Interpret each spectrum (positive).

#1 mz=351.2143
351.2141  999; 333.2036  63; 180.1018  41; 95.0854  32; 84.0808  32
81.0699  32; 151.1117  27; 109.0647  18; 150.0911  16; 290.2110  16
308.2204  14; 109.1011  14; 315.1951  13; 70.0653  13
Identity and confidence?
Mass differences fit H2O to 333.2036, 2 H2O to 315.1951. Fragments with one fitting formula: 109.1011 C8H13+, 95.0854 C7H11+, 84.0808 C5H10N+, 81.0699 C6H9+, 70.0653 C4H8N+. Often a marker: 84.0808 (lysine or pipecolate immonium), 70.0653 (proline immonium); isomers are possible. Elutes at 3.4 min.

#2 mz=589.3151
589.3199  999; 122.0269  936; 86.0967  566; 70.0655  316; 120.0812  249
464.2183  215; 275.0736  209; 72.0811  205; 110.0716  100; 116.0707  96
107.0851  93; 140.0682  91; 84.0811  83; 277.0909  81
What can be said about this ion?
Fragments with one fitting formula: 120.0812 C8H10N+, 116.0707 C5H10NO2+, 107.0851 C8H11+, 86.0967 C5H12N+, 84.0811 C5H10N+, 72.0811 C4H10N+, 70.0655 C4H8N+. Often a marker: 120.0812 (phenylalanine immonium), 86.0967 (leucine or isoleucine immonium), 70.0655 (proline immonium); isomers are possible. Elutes at 3.4 min.

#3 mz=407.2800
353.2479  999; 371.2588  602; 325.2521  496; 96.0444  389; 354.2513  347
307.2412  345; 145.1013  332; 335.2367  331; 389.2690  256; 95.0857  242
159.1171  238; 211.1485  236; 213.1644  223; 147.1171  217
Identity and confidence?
Mass differences fit H2O to 389.2690, 2 H2O to 371.2588, 3 H2O to 353.2479. Fragments with one fitting formula: 159.1171 C12H15+, 147.1171 C11H15+, 145.1013 C11H13+, 95.0857 C7H11+. Elutes at 3.4 min.

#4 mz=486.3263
486.3241  999 = C22H48NO10+ (precursor); 95.0857  171 = C7H11+; 159.1172  134 = C12H15+; 145.1016  130 = C11H13+; 119.0857  127 = C9H11+
107.0857  121 = C8H11+; 133.1011  118 = C10H13+; 121.1012  114 = C9H13+; 110.0716  112; 173.1331  104 = C13H17+
81.0701  98 = C6H9+; 171.1171  93 = C13H15+; 161.1327  90 = C12H17+; 185.1324  89 = C14H17+
Which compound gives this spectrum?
Tentative composition C22H48NO10+. This spectrum alone may not be enough to confirm it. (p = 0.70). Elutes at 3.4 min.

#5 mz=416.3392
416.3374  999 = C23H46NO5+ (precursor); 102.0914  290 = C5H12NO+; 60.0813  59 = C3H10N+; 104.0707  58 = C4H10NO2+; 104.1071  52 = C5H14NO+
86.0602  51 = C4H8NO+; 71.0859  40 = C5H11+; 97.1013  37 = C7H13+; 125.0962  31 = C8H13O+; 99.0805  26 = C6H11O+
87.0442  21 = C4H7O2+; 72.0812  20 = C4H10N+; 81.0701  20 = C6H9+; 83.0857  19 = C6H11+
Identity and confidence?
Tentative composition C23H46NO5+. (p = 0.85). Elutes at 3.4 min.

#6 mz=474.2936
474.2940  999 = C24H41N3NaO5+ (precursor); 429.2725  281 = C23H38N2NaO4+ (loss of CH3NO); 430.2754  80; 109.1013  50 = C8H13+; 95.0856  41 = C7H11+
121.1015  40 = C9H13+; 206.0812  39 = C11H12NO3+; 84.0809  39 = C5H10N+; 86.0966  37 = C5H12N+; 119.0856  36 = C9H11+
147.1163  35 = C11H15+; 107.0856  35 = C8H11+; 81.0701  33 = C6H9+; 162.0915  31 = C10H12NO+
Which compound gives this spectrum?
Likely formula C24H41N3O5 ([M+Na]+, ion C24H41N3NaO5+). Another ion of the same compound would help confirm this. (p = 0.79). Elutes at 3.4 min.

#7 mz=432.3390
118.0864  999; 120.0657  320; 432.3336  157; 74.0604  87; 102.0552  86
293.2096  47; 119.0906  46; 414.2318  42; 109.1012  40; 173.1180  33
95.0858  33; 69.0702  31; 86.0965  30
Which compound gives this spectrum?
Fragments with one fitting formula: 120.0657 C4H10NO3+, 118.0864 C5H12NO2+, 102.0552 C4H8NO2+, 74.0604 C3H8NO+. Elutes at 3.4 min.

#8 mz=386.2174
333.1702  999 = C19H25O5+ (loss of 2 H2O + NH3); 351.1803  751 = C19H27O6+ (loss of H2O + NH3); 315.1600  497 = C19H23O4+ (loss of H9NO3); 273.1483  318 = C17H21O3+; 253.1080  317 = C13H17O5+
235.0964  314; 151.1120  307 = C10H15O+; 369.2419  300; 81.0702  283 = C6H9+; 107.0856  255 = C8H11+
351.2300  248; 109.1014  244 = C8H13+; 303.1591  233 = C18H23O4+ (loss of CH9NO3); 165.0550  232 = C9H9O3+
Annotation?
Tentative composition C19H32NO7+. (p = 0.80). Elutes at 3.4 min.

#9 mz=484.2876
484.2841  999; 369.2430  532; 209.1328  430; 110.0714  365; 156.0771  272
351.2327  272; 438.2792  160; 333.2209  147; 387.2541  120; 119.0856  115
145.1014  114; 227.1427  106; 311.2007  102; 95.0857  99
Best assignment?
Tentative formulas, best first: C24H42N3O5S+ (score 0.10, explains 93%). Fragments with one fitting formula: 145.1014 C11H13+, 119.0856 C9H11+, 95.0857 C7H11+. Elutes at 3.4 min.

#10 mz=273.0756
273.0757  999 = C15H13O5+ (precursor); 123.0441  899 = C7H7O2+; 179.0340  458 = C9H7O4+ (loss of C6H6O); 107.0493  295 = C7H7O+; 151.0392  294 = C8H7O3+
255.0653  269 = C15H11O4+ (loss of H2O); 227.0706  156 = C14H11O3+ (loss of CH2O2); 95.0492  144 = C6H7O+; 153.0184  113 = C7H5O4+; 124.0476  68
180.0374  50; 256.0686  48; 245.0809  31
Annotation?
Tentatively BIDD:ER0071, O=C1c2c(O)cc(O)cc2OCC1c1ccc(O)cc1 (C15H12O5, [M+H]+). Likely class: Isoflavonoids. (p = 0.53). Elutes at 3.4 min.
Possible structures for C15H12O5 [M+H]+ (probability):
  BIDD:ER0071, O=C1c2c(O)cc(O)cc2OCC1c1ccc(O)cc1 (0.53)
  6-Hydroxydihydrodaidzein, O=C1c2cc(O)c(O)cc2OCC1c1ccc(O)cc1 (0.18)
  8-Hydroxydihydrodaidzein, O=C1c2ccc(O)c(O)c2OCC1c1ccc(O)cc1 (0.05)
  7,8-dihydroxy-3-(4-hydroxyphenyl)-3,4-dihydrochromen-2-one, O=C1Oc2c(ccc(O)c2O)CC1c1ccc(O)cc1 (0.04)
  other (0.20)

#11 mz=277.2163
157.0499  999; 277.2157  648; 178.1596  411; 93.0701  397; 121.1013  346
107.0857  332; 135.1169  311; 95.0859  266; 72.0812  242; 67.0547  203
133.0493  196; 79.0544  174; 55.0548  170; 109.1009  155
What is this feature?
Fragments with one fitting formula: 135.1169 C10H15+, 121.1013 C9H13+, 109.1009 C8H13+, 107.0857 C8H11+, 95.0859 C7H11+, 93.0701 C7H9+, 79.0544 C6H7+, 72.0812 C4H10N+, 67.0547 C5H7+, 55.0548 C4H7+. Elutes at 3.4 min.

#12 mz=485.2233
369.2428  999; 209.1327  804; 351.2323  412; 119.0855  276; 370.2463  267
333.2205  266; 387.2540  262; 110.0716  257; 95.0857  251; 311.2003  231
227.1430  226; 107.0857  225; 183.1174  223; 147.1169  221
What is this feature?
Fragments with one fitting formula: 147.1169 C11H15+, 119.0855 C9H11+, 107.0857 C8H11+, 95.0857 C7H11+. Elutes at 3.5 min.

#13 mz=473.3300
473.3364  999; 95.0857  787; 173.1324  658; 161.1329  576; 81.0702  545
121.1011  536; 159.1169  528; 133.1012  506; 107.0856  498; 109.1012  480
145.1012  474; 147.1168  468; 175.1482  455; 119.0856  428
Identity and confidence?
Tentative formulas, best first: C23H45N4O6+ (score 0.09, explains 100%). Fragments with one fitting formula: 173.1324 C13H17+, 161.1329 C12H17+, 159.1169 C12H15+, 147.1168 C11H15+, 145.1012 C11H13+, 133.1012 C10H13+, 121.1011 C9H13+, 119.0856 C9H11+, 109.1012 C8H13+, 107.0856 C8H11+, 95.0857 C7H11+, 81.0702 C6H9+. Elutes at 3.5 min.

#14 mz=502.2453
369.2430  999; 209.1325  565 = C16H17+; 145.1015  534 = C11H13+; 159.1171  532 = C12H15+; 387.2540  498 = C21H39O4S+
95.0855  492 = C7H11+; 173.1328  425 = C13H17+; 147.1168  384 = C11H15+; 185.1329  381 = C14H17+; 175.1485  381 = C13H19+
133.1011  360 = C10H13+; 351.2310  351; 107.0857  332 = C8H11+; 187.1484  320 = C14H19+
Identity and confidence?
Tentative composition C24H40NO8S+. This scan alone may not settle the call. (p = 0.87). Elutes at 3.5 min.

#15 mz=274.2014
153.0185  999; 147.0441  667; 133.1014  438 = C10H13+; 119.0859  411 = C9H11+; 81.0701  391 = C6H9+
105.0700  390 = C8H9+; 95.0857  374 = C7H11+; 147.1172  366 = C11H15+; 69.0704  302 = C5H9+; 91.0543  260 = C7H7+
107.0857  245 = C8H11+; 131.0857  229 = C10H11+; 93.0701  219 = C7H9+; 67.0548  213 = C5H7+
Best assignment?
Tentative composition C14H28NO4+. (p = 0.50). Elutes at 3.5 min.

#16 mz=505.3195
371.2586  999 = C24H35O3+; 353.2481  628 = C24H33O2+; 372.2616  369; 389.2686  315 = C24H37O4+; 354.2512  242
197.1325  221 = C15H17+; 145.1013  211 = C11H13+; 261.1490  201 = C16H21O3+; 243.1383  200 = C16H19O2+; 159.1172  198 = C12H15+
335.2374  194; 307.2416  191 = C23H31+; 407.2797  167 = C24H39O5+ (loss of C5H6O2); 95.0857  165 = C7H11+
Best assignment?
Likely formula C29H44O7 ([M+H]+, ion C29H45O7+). This scan alone may not settle the call. (p = 0.81). Elutes at 3.5 min.

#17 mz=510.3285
277.2162  999 = C18H29O2+; 189.1123  485 = C9H17O4+; 125.0963  426 = C8H13O+; 156.0771  368; 81.0701  358 = C6H9+
295.2266  340; 99.0806  336 = C6H11O+; 411.2517  327; 151.1120  316 = C10H15O+; 173.1177  260 = C9H17O3+
195.1384  258 = C12H19O2+; 127.0391  251 = C6H7O3+; 71.0859  249 = C5H11+; 161.1326  243 = C12H17+
What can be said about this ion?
Likely formula C24H44O10 ([M+NH4]+, ion C24H48NO10+). (p = 0.88). Elutes at 3.5 min.

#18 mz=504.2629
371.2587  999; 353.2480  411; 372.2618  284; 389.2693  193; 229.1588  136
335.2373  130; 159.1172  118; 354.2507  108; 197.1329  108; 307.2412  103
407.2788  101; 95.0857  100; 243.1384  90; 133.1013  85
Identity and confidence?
The ion is C24H42NO8S+. Elutes at 3.5 min.

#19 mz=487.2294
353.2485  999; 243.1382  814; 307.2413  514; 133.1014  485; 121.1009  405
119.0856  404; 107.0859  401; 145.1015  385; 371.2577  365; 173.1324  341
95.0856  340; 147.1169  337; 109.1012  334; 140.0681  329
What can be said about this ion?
Fragments with one fitting formula: 173.1324 C13H17+, 147.1169 C11H15+, 145.1015 C11H13+, 133.1014 C10H13+, 121.1009 C9H13+, 119.0856 C9H11+, 109.1012 C8H13+, 107.0859 C8H11+, 95.0856 C7H11+. Elutes at 3.5 min.

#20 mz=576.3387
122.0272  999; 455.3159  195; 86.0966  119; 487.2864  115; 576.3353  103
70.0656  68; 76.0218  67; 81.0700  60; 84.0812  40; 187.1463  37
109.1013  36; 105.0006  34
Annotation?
Tentative composition C29H46N5O7+. This spectrum alone may not be enough to confirm it. Much of the strong signal is not assigned to this ion. Elutes at 3.5 min.

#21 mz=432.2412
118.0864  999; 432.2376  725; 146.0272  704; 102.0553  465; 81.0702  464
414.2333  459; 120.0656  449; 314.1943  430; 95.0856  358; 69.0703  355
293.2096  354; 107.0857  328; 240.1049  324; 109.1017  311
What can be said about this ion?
Tentative formulas, best first: C21H38NO6S+ (score 0.79, explains 100%). If right, neutral C21H37NO6S, [M+H]+. If C21H38NO6S+: peaks explained: 414.2333 C21H36NO5S+, 293.2096 C18H29O3+, 240.1049 C12H18NO2S+, 146.0272 C5H8NO2S+, 120.0656 C4H10NO3+, 118.0864 C5H12NO2+, 109.1017 C8H13+, 107.0857 C8H11+, 102.0553 C4H8NO2+, 95.0856 C7H11+, 81.0702 C6H9+, 69.0703 C5H9+. Elutes at 3.5 min.

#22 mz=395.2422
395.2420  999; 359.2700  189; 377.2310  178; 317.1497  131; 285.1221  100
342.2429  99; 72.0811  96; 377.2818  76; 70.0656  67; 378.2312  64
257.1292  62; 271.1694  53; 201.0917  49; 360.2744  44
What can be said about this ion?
Mass differences fit H2O to 377.2310. Fragments with one fitting formula: 72.0811 C4H10N+, 70.0656 C4H8N+. Often a marker: 70.0656 (proline immonium); isomers are possible. Elutes at 3.5 min.

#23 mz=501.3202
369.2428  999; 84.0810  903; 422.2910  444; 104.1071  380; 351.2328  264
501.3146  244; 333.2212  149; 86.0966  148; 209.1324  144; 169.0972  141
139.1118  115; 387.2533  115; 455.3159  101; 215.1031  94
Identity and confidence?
Mass differences fit CH2O2 to 455.3159. Fragments with one fitting formula: 104.1071 C5H14NO+, 86.0966 C5H12N+, 84.0810 C5H10N+. Often a marker: 104.1071 (choline), 84.0810 (lysine or pipecolate immonium); isomers are possible. Elutes at 3.5 min.

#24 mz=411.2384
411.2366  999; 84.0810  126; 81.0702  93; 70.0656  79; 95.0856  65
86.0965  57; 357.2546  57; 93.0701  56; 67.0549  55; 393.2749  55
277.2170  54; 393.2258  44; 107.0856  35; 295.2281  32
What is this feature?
Fragments with one fitting formula: 107.0856 C8H11+, 95.0856 C7H11+, 93.0701 C7H9+, 86.0965 C5H12N+, 84.0810 C5H10N+, 81.0702 C6H9+, 70.0656 C4H8N+, 67.0549 C5H7+. Often a marker: 86.0965 (leucine or isoleucine immonium), 84.0810 (lysine or pipecolate immonium), 70.0656 (proline immonium); isomers are possible. Elutes at 3.6 min.

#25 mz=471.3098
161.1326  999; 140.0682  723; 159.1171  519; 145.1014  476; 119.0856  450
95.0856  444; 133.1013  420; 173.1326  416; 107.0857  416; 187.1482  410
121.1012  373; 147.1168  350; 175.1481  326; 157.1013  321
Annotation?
Fragments with one fitting formula: 173.1326 C13H17+, 161.1326 C12H17+, 159.1171 C12H15+, 157.1013 C12H13+, 147.1168 C11H15+, 145.1014 C11H13+, 133.1013 C10H13+, 121.1012 C9H13+, 119.0856 C9H11+, 107.0857 C8H11+, 95.0856 C7H11+. Elutes at 3.6 min.

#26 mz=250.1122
182.0497  999 = C6H8N5S+ (loss of C5H8); 250.1121  590 = C11H16N5S+ (precursor); 194.0496  156 = C7H8N5S+ (loss of C4H8); 69.0703  136 = C5H9+; 183.0531  65
134.0461  33
Identity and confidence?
Tentatively N-(3-methylbut-2-enyl)-2-methylsulfanyl-7H-purin-6-amine, CSc1nc(NCC=C(C)C)c2[nH]cnc2n1 (C11H15N5S, [M+H]+). (p = 0.62). Elutes at 3.6 min.
Possible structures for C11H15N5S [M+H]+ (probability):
  N-(3-methylbut-2-enyl)-2-methylsulfanyl-7H-purin-6-amine, CSc1nc(NCC=C(C)C)c2[nH]cnc2n1 (0.62)
  other (0.38)

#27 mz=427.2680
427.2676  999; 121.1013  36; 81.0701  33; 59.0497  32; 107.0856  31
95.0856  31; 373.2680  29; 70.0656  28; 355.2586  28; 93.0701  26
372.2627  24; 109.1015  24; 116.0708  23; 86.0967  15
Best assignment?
Fragments with one fitting formula: 121.1013 C9H13+, 116.0708 C5H10NO2+, 109.1015 C8H13+, 107.0856 C8H11+, 95.0856 C7H11+, 93.0701 C7H9+, 86.0967 C5H12N+, 81.0701 C6H9+, 70.0656 C4H8N+, 59.0497 C3H7O+. Often a marker: 86.0967 (leucine or isoleucine immonium), 70.0656 (proline immonium); isomers are possible. Elutes at 3.6 min.

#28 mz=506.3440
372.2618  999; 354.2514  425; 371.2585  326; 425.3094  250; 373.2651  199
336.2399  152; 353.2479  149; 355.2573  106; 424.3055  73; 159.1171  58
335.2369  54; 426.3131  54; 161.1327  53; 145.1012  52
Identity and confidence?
Tentative composition C29H48NO6+. This scan alone may not settle the call. Much of the strong signal is not assigned to this ion. Elutes at 3.6 min.

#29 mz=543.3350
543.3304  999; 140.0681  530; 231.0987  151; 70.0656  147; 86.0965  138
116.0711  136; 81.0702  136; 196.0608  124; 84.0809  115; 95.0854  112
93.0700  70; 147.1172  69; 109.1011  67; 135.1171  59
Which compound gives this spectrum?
Fragments with one fitting formula: 147.1172 C11H15+, 135.1171 C10H15+, 116.0711 C5H10NO2+, 109.1011 C8H13+, 95.0854 C7H11+, 93.0700 C7H9+, 86.0965 C5H12N+, 84.0809 C5H10N+, 81.0702 C6H9+, 70.0656 C4H8N+. Often a marker: 86.0965 (leucine or isoleucine immonium), 84.0809 (lysine or pipecolate immonium), 70.0656 (proline immonium); isomers are possible. Elutes at 3.6 min.

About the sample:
Organism: Mus musculus
MS platform: Q Exactive
Material: feces
Strain: C57BL/6N
Method: C18 UHPLC, Q Exactive, positive mode
Dataset: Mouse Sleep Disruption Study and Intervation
Keywords: Sleep Disruption
Repository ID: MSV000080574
